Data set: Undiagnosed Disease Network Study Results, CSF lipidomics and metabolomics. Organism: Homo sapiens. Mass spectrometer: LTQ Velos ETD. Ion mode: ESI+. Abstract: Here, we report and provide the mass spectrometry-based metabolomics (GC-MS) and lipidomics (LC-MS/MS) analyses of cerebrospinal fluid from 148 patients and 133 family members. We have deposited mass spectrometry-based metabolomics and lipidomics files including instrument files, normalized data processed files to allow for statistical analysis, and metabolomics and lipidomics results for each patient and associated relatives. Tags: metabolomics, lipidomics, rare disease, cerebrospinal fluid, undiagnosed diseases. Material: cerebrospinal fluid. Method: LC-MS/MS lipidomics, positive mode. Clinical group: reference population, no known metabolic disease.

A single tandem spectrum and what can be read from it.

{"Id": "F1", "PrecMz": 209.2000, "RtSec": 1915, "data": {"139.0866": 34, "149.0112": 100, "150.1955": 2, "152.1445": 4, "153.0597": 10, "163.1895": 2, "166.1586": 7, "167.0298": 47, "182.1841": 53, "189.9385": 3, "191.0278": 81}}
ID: Reads as siloxane background ion. This scan alone may not settle the call. (p = 0.93)
